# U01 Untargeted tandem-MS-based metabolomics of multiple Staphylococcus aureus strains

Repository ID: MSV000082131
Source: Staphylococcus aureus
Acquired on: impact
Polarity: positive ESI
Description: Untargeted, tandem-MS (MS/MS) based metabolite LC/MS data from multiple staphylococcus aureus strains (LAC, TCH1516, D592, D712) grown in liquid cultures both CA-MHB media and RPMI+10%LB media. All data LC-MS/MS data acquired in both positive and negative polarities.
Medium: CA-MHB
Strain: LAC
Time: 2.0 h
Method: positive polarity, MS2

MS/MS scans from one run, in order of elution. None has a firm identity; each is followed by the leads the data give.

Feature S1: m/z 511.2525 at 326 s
121.0687 4
130.0621 11
136.0547 5
158.0563 3
167.1189 4
216.0706 3
227.1138 100 C9H15N4O3+
228.1148 18
229.1508 17
230.1129 4
250.0296 4
255.1083 76 C10H15N4O4+
256.1127 13
283.1021 27 C11H15N4O5+
284.1029 5
298.1732 3
369.1520 4
408.1263 4
435.2011 4
455.2691 4
473.7372 4
Interpretation: Ion C27H35N4O6+, likely [M+H]+ of C27H34N4O6; structure open.

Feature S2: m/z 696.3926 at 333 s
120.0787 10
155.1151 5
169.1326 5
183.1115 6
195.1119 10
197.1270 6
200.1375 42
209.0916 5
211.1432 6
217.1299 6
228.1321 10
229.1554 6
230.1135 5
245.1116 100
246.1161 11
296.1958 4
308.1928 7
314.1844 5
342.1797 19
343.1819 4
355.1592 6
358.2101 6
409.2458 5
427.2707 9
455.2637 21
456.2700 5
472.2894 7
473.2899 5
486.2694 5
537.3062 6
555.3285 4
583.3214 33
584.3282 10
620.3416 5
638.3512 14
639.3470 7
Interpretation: Tentative composition C36H58NO12+. This spectrum alone may not be enough to confirm it. Much of the strong signal is not assigned to this ion.

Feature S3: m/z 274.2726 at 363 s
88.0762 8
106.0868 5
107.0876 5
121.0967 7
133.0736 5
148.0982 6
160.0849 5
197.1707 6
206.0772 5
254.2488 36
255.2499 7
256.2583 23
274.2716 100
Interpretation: Tentative composition C16H36NO2+.

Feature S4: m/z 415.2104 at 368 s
91.0526 6
104.0576 5
107.0825 20
119.0841 100 C9H11+
120.0675 5
120.0871 10
126.9473 5
127.0766 9
133.0708 9
135.0847 9
136.0698 6
159.0868 5
169.0780 7
170.0681 5
171.0472 10
182.0606 5
185.0403 5 C6H10NaO5+
193.0998 4 C15H13+
199.0415 6
199.0771 20
219.1722 5
222.1308 7
223.0540 5
228.0579 7
239.0902 8 C12H15O5+
244.0519 7
256.0967 6
265.1398 6
267.1277 7
283.1106 15
300.0305 10
300.0691 36
351.2246 5
393.0346 6
395.2458 5
Interpretation: Ion C22H32NaO6+, likely [M+Na]+ of C22H32O6; structure open.
Candidates for C22H32O6 [M+Na]+, with the chance of each: CC(=O)OC1(C)C(OC(=O)C2(C)OC2C)CCC2(C)CC(=O)C(=C(C)C)CC21: 0.36 | none of these: 0.64

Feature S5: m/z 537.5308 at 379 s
281.2977 16
282.2262 5
282.2771 100 C18H36NO+
283.2762 9
284.2845 4
299.3048 13 C18H39N2O+
300.3054 5
537.5313 4 precursor
Interpretation: Ion C34H69N2O2+, likely [M+H]+ of C34H68N2O2; structure open. This scan alone may not settle the call.
Candidates for C34H68N2O2 [M+H]+, with the chance of each: N-[2-(hexadecanoylamino)ethyl]hexadecanamide, CCCCCCCCCCCCCCCC(=O)NCCNC(=O)CCCCCCCCCCCCCCC: 0.45 | none of these: 0.55

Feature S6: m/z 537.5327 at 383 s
109.1012 4
225.0450 4
240.1610 3
281.2982 19
281.3329 6
282.2254 10
282.2797 100 C18H36NO+
283.2373 6 C16H31N2O2+
283.2853 11
284.2911 4
299.0531 5
299.3055 29 C18H39N2O+
300.3145 8
310.3109 4
473.2766 3
Interpretation: Tentatively N-[2-(hexadecanoylamino)ethyl]hexadecanamide, CCCCCCCCCCCCCCCC(=O)NCCNC(=O)CCCCCCCCCCCCCCC or a related isomer (C34H68N2O2, [M+H]+). Likely class: Fatty Acyls.
Candidates for C34H68N2O2 [M+H]+, with the chance of each: N-[2-(hexadecanoylamino)ethyl]hexadecanamide, CCCCCCCCCCCCCCCC(=O)NCCNC(=O)CCCCCCCCCCCCCCC: 0.64 | none of these: 0.36

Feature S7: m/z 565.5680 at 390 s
121.0999 5 C9H13+
130.0864 7 C6H12NO2+
188.0585 4
226.1109 5
240.0878 4
267.1257 4
281.2895 19
282.2778 100 C18H36NO+
283.2820 20
299.3035 6 C18H39N2O+
300.3084 6
309.3197 12
310.0953 4
310.2741 4
310.3110 90 C20H40NO+
311.3132 23
312.3086 6
327.3063 5
327.3326 22 C20H43N2O+
328.3303 9
363.2493 4
455.3422 4
Interpretation: Likely N-[2-(hexadecanoylamino)ethyl]octadecanamide, CCCCCCCCCCCCCCCCCC(=O)NCCNC(=O)CCCCCCCCCCCCCCC or a close isomer (C36H72N2O2, [M+H]+).
Candidates for C36H72N2O2 [M+H]+, with the chance of each: N-[2-(hexadecanoylamino)ethyl]octadecanamide, CCCCCCCCCCCCCCCCCC(=O)NCCNC(=O)CCCCCCCCCCCCCCC: 0.72 | none of these: 0.28

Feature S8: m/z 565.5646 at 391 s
83.0661 4
149.0400 4
177.1657 4
185.1626 5 C10H21N2O+
209.0932 4
213.1589 4
281.2606 6
281.2910 25
282.2776 89 C18H36NO+
282.3273 4
283.2769 17
284.2863 7
287.1038 4
299.3072 20
300.3050 8
304.3310 4
309.3257 26 C20H41N2+
310.2588 6
310.3104 100 C20H40NO+
311.3091 20
327.3364 25 C20H43N2O+
328.3387 9
435.3667 4
505.2248 4
563.4076 5
565.5634 8 precursor
Interpretation: Likely N-[2-(hexadecanoylamino)ethyl]octadecanamide, CCCCCCCCCCCCCCCCCC(=O)NCCNC(=O)CCCCCCCCCCCCCCC or a close isomer (C36H72N2O2, [M+H]+).
Candidates for C36H72N2O2 [M+H]+, with the chance of each: N-[2-(hexadecanoylamino)ethyl]octadecanamide, CCCCCCCCCCCCCCCCCC(=O)NCCNC(=O)CCCCCCCCCCCCCCC: 0.72 | none of these: 0.28

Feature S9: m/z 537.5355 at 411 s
281.2963 14
282.2780 100 C18H36NO+
282.3369 3
283.2815 21
284.2841 3
299.3057 20 C18H39N2O+
537.5335 4 precursor
Interpretation: Ion C34H69N2O2+, likely [M+H]+ of C34H68N2O2; structure open. This scan alone may not settle the call.
Candidates for C34H68N2O2 [M+H]+, with the chance of each: N-[2-(hexadecanoylamino)ethyl]hexadecanamide, CCCCCCCCCCCCCCCC(=O)NCCNC(=O)CCCCCCCCCCCCCCC: 0.45 | none of these: 0.55

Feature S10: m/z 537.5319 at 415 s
281.2937 20 C18H37N2+
282.2770 100 C18H36NO+
283.2798 16
299.3047 17 C18H39N2O+
300.3055 5
Interpretation: Tentatively N-[2-(hexadecanoylamino)ethyl]hexadecanamide, CCCCCCCCCCCCCCCC(=O)NCCNC(=O)CCCCCCCCCCCCCCC or a related isomer (C34H68N2O2, [M+H]+). Likely class: Fatty Acyls.
Candidates for C34H68N2O2 [M+H]+, with the chance of each: N-[2-(hexadecanoylamino)ethyl]hexadecanamide, CCCCCCCCCCCCCCCC(=O)NCCNC(=O)CCCCCCCCCCCCCCC: 0.68 | none of these: 0.32
